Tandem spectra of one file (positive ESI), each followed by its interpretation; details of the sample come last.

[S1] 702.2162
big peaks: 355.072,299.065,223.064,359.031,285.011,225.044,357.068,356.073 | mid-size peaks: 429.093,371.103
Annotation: Likely siloxane background ion. (p = 0.95). Eluted at 9.3 min.

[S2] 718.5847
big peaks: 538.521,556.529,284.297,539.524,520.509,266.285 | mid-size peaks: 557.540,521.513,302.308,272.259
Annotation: Likely the lipid HexCer 34:0;O3 (C40H79NO9, [M+H]+). (p = 0.77). Eluted at 9.4 min.
Peak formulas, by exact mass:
m/z 266.285 C18H36N+
m/z 272.259 C16H34NO2+
m/z 520.509 C34H66NO2+
m/z 538.521 C34H68NO3+
m/z 556.529 C34H70NO4+

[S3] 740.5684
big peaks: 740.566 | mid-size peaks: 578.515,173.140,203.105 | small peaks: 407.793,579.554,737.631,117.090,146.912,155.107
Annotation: Tentative composition C40H79NNaO9+. A better scan would help confirm this. Eluted at 9.4 min.

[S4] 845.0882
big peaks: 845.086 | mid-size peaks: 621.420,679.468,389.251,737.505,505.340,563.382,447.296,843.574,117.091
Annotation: Small ions: 117.091 C6H13O2+. No confident formula. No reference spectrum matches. Eluted at 9.5 min.

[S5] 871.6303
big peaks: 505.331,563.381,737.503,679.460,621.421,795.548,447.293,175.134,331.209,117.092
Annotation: No confident formula. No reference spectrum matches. Eluted at 9.6 min.

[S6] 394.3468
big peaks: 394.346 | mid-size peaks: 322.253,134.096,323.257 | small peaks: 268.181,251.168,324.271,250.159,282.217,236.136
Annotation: Likely DODPA, CC(C)(C)CC(C)(C)c1ccc(Nc2ccc(C(C)(C)CC(C)(C)C)cc2)cc1 (C28H43N, [M+H]+). Class: Benzene and substituted derivatives. A better scan would help confirm this. (p = 0.72). Eluted at 9.7 min.
Peak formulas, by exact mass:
m/z 134.096 C9H12N+
m/z 322.253 C23H32N+ (piece *C(C)(C)c1ccc(Nc2ccc(C(C)(C)CC(C)(C)C)cc2)cc1)
m/z 394.346 C28H44N+ (precursor)
Chance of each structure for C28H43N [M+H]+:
DODPA, CC(C)(C)CC(C)(C)c1ccc(Nc2ccc(C(C)(C)CC(C)(C)C)cc2)cc1: 0.72
CCC(C)CC(C)(C)c1ccc(Nc2ccc(C(C)(C)CC(C)(C)C)cc2)cc1: 0.05
none of these: 0.23

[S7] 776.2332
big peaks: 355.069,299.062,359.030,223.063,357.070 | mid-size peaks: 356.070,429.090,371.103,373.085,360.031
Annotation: Likely siloxane background ion. (p = 0.95). Eluted at 9.7 min.

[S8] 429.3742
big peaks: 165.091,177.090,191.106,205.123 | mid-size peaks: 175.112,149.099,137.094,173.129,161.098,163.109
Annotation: Composition C29H49O2+; not identified further. A better scan would help confirm this. (p = 0.96). Eluted at 9.7 min.
Peak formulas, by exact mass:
m/z 165.091 C10H13O2+
m/z 175.112 C12H15O+
m/z 177.090 C11H13O2+
m/z 191.106 C12H15O2+
m/z 205.123 C13H17O2+

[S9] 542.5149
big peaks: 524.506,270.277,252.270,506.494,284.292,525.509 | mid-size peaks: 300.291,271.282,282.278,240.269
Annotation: C33H68NO4+; most likely C33H67NO4 as [M+H]+. No structure assigned. Eluted at 9.8 min.

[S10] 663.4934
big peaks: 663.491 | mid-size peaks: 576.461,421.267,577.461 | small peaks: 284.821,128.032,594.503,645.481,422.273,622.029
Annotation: [M+Na]+ of C36H68N2O7; a weak lead is Topostin D (D640), CCCCCCCCCCCCCC(CC(=O)NCC(=O)NC(CO)C(=O)O)OC(=O)CCCCCCCCCCCC(C)C or something close to it. Class: Carboxylic acids and derivatives. A better scan would help confirm this. (p = 0.50). Eluted at 9.8 min.
Peak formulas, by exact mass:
m/z 128.032 C3H7NNaO3+
m/z 421.267 C21H38N2NaO5+
m/z 645.481 C36H66N2NaO6+
m/z 663.491 C36H68N2NaO7+ (precursor)
Chance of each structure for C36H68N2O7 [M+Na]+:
CC(C)CCCCCCCCCCCC(=O)OC(CCCCCCCCCCC(C)C)CC(=O)NCC(=O)NC(CO)C(=O)O: 0.28
NAGlySer 15:0/16:0, CCCCCCCCCCCCCCC(=O)OC(CCCCCCCC)CCCCCCC(=O)NCC(=O)NC(CO)C(=O)O: 0.13
Topostin D (D640), CCCCCCCCCCCCCC(CC(=O)NCC(=O)NC(CO)C(=O)O)OC(=O)CCCCCCCCCCCC(C)C: 0.10
none of these: 0.49

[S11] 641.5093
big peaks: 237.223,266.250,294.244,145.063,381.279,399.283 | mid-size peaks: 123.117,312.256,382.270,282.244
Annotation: Tentative composition C36H69N2O7+. A better scan would help confirm this. Eluted at 9.8 min.

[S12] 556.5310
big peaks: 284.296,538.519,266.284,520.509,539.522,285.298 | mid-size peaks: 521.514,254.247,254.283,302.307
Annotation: Likely the lipid Cer 34:0;O3 (C34H69NO4, [M+H]+). (p = 0.86). Eluted at 10.1 min.
Peak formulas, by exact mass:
m/z 254.247 C16H32NO+
m/z 254.283 C17H36N+
m/z 266.284 C18H36N+
m/z 284.296 C18H38NO+
m/z 520.509 C34H66NO2+
m/z 538.519 C34H68NO3+

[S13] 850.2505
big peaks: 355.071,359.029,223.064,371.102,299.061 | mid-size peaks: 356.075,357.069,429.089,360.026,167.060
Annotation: Likely siloxane background ion. (p = 0.95). Eluted at 10.1 min.

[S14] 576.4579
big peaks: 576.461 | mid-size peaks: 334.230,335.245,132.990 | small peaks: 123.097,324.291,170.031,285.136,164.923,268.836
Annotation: Composition C33H63NNaO5+; not identified further. A better scan would help confirm this. Eluted at 10.1 min.

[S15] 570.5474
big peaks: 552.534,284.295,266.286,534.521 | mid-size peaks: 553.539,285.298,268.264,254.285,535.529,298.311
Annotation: A weak lead: Cer 35:0;O3, C35H71NO4, [M+H]+. A better scan would help confirm this. (p = 0.70). Eluted at 10.2 min.
Peak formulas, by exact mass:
m/z 254.285 C17H36N+
m/z 268.264 C17H34NO+
m/z 284.295 C18H38NO+
m/z 298.311 C19H40NO+
m/z 552.534 C35H70NO3+

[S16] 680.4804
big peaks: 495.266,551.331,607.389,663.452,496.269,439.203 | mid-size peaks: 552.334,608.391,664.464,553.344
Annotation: Likely Tris(2,4-di-tert-butylphenyl)phosphate, CC(C)(C)c1ccc(OP(=O)(Oc2ccc(C(C)(C)C)cc2C(C)(C)C)Oc2ccc(C(C)(C)C)cc2C(C)(C)C)c(C(C)(C)C)c1 (C42H63O4P, [M+NH4]+). Class: Organic phosphoric acids and derivatives. (p = 0.80). Eluted at 10.7 min.
Peak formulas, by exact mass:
m/z 439.203 C26H32O4P+
m/z 495.266 C30H40O4P+
m/z 551.331 C34H48O4P+
m/z 553.344 C34H50O4P+
m/z 607.389 C38H56O4P+
m/z 663.452 C42H64O4P+
m/z 664.464 C42H65O4P+•
Chance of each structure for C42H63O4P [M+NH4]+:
Tris(2,4-di-tert-butylphenyl)phosphate, CC(C)(C)c1ccc(OP(=O)(Oc2ccc(C(C)(C)C)cc2C(C)(C)C)Oc2ccc(C(C)(C)C)cc2C(C)(C)C)c(C(C)(C)C)c1: 0.80
none of these: 0.20

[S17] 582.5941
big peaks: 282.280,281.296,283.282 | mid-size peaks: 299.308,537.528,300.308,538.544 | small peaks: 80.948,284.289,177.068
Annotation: [M+NH4]+ of C36H72N2O2; a weak lead is N-[2-(hexadecanoylamino)ethyl]octadecanamide, CCCCCCCCCCCCCCCCCC(=O)NCCNC(=O)CCCCCCCCCCCCCCC or something close to it. (p = 0.69). Eluted at 11.2 min.
Peak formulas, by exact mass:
m/z 281.296 C18H37N2+
m/z 282.280 C18H36NO+
Chance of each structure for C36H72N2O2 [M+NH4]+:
N-[2-(hexadecanoylamino)ethyl]octadecanamide, CCCCCCCCCCCCCCCCCC(=O)NCCNC(=O)CCCCCCCCCCCCCCC: 0.69
none of these: 0.31

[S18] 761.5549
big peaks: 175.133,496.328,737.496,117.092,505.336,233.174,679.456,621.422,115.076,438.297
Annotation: Small ions: 117.092 C6H13O2+, 115.076 C6H11O2+. No confident formula. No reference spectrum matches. Eluted at 11.3 min.

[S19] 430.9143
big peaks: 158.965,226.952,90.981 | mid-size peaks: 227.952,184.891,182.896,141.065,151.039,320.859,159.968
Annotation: Likely inorganic or metal-containing ion. A better scan would help confirm this. (p = 0.78). Eluted at 12.1 min.

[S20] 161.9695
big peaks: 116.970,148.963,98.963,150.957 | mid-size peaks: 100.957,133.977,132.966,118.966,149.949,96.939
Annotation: Likely inorganic or metal-containing ion. (p = 0.80). Eluted at 12.2 min.

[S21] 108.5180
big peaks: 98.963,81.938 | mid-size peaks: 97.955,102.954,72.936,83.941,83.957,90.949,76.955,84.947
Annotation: Likely inorganic or metal-containing ion. (p = 0.80). Eluted at 12.2 min.

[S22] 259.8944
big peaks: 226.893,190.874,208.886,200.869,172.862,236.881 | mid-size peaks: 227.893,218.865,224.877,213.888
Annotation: Likely inorganic or metal-containing ion. (p = 0.80). Eluted at 12.2 min.

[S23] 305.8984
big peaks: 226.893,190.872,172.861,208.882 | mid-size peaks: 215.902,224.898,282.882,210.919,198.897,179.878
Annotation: Likely inorganic or metal-containing ion. (p = 0.80). Eluted at 12.3 min.

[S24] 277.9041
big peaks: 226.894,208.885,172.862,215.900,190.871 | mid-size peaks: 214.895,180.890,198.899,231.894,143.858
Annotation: Likely inorganic or metal-containing ion. (p = 0.80). Eluted at 12.4 min.

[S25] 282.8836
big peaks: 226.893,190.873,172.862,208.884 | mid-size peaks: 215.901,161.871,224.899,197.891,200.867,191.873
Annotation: Likely inorganic or metal-containing ion. (p = 0.80). Eluted at 12.4 min.

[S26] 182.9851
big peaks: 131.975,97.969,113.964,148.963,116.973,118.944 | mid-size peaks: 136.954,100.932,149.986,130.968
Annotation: Likely inorganic or metal-containing ion. (p = 0.80). Eluted at 12.5 min.

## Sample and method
Organism: Mus musculus
Acquired on: impact
Extract: methanol-water (1:1)
Material: caecum tissue
Method: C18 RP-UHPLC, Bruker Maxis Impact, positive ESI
Health: healthy
Study: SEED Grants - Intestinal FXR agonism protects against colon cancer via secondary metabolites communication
